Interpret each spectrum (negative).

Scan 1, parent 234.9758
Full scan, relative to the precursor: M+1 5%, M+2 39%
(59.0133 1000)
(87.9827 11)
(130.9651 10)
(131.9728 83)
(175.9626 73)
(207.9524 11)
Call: Tentative formulas, best first: C6H4ClN2O6- (score 0.21, explains 94%). Fragments with one fitting formula: 59.0133 C2H3O2-. tR 22.2 min.

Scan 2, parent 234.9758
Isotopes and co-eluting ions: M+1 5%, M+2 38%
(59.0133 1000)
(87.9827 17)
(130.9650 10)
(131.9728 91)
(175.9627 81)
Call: Tentative formulas, best first: C6H4ClN2O6- (score 0.21, explains 93%). Fragments with one fitting formula: 59.0133 C2H3O2-. tR 30.4 min.

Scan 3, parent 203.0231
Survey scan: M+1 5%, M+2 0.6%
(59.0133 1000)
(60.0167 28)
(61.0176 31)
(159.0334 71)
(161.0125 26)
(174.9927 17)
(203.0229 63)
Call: Tentative formulas, best first: C4H11O7S- (score 0.26, explains 53%); C6H8N2O4P- (score 0.26, explains 75%). Fragments with one fitting formula: 59.0133 C2H3O2-. tR 29.1 min.

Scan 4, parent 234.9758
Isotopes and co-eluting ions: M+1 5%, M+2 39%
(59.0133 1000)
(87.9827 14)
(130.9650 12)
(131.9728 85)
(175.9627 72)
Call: Tentative formulas, best first: C6H4ClN2O6- (score 0.21, explains 93%). Fragments with one fitting formula: 59.0133 C2H3O2-. tR 28.1 min.

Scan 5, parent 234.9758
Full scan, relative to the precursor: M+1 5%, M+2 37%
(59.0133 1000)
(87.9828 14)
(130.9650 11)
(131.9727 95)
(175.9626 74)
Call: Tentative formulas, best first: C6H4ClN2O6- (score 0.26, explains 100%). Fragments with one fitting formula: 59.0133 C2H3O2-. tR 28.6 min.

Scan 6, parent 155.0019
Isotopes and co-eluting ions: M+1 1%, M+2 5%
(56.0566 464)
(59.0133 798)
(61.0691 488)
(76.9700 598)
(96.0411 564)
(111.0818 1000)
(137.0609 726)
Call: Best ion formula, uncertain: C3H7O5S-. This scan alone may not settle the call. tR 31.5 min.

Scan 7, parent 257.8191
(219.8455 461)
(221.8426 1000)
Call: Likely inorganic or metal-containing ion. Confidence 0.80. tR 24.1 min.

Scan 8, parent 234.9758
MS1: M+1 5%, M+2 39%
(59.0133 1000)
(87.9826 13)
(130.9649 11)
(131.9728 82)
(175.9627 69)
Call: Tentative formulas, best first: C6H4ClN2O6- (score 0.21, explains 93%). Fragments with one fitting formula: 59.0133 C2H3O2-. tR 24.5 min.

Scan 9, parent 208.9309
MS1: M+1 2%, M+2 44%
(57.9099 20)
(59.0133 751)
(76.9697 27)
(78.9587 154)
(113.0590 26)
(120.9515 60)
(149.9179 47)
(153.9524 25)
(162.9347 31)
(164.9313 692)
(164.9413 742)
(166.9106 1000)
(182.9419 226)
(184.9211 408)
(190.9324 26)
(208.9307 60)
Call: Likely inorganic or metal-containing ion. Confidence 0.80. tR 24.5 min.

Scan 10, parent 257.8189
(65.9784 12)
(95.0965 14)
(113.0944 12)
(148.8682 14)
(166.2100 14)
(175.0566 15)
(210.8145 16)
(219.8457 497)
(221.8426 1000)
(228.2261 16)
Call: Likely inorganic or metal-containing ion. Confidence 0.65. tR 27.6 min.

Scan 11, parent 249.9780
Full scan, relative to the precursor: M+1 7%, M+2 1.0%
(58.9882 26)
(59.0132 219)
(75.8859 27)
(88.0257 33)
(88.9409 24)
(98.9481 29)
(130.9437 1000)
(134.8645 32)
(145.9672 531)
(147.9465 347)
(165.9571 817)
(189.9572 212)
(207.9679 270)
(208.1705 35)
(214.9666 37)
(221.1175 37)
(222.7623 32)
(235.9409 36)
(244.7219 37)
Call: Likely inorganic or metal-containing ion. Confidence 0.80. tR 27.6 min.

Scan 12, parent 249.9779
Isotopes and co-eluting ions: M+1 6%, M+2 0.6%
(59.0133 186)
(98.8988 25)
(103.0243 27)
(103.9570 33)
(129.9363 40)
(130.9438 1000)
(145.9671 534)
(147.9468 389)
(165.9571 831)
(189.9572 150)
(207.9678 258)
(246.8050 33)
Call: Likely inorganic or metal-containing ion. Confidence 0.80. tR 26.6 min.

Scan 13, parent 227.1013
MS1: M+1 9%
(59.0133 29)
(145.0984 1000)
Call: Ion C8H16N2NaO4-, likely [M-H+HCOONa]- of C7H16N2O2; structure open. Another ion of the same compound would help confirm this. Confidence 0.84. tR 22.5 min.
Annotated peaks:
- 145.0984 C6H13N2O2- loss of C2H3NaO2

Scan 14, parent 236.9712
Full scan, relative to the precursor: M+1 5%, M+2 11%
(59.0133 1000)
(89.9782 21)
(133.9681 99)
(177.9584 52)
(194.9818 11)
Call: Tentative formulas, best first: C6H5O8S- (score 0.77, explains 94%). Top candidate: [M-H]- of C6H6O8S. Fragments with one fitting formula: 59.0133 C2H3O2-. tR 26.7 min.

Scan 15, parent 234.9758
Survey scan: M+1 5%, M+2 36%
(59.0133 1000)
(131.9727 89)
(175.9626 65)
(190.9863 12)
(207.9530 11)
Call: Tentative formulas, best first: C6H4ClN2O6- (score 0.26, explains 100%). Fragments with one fitting formula: 59.0133 C2H3O2-. tR 31.6 min.

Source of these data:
Species: Mus musculus
Acquired on: Thermo Exactive Plus Orbitrap
Study design: Mouse bone marrow-derived macrophages were stimulated with LPS, cystine starvation, or both to study a lytic cell death driven by innate immune signaling and metabolic disruption. Polar metabolites were profiled by untargeted HILIC LC-MS in positive and negative modes.
Sample: method: HILIC, negative mode; time: 9 h; material: bone marrow-derived macrophages; genotype: wild type; treatment: cystine starvation
Data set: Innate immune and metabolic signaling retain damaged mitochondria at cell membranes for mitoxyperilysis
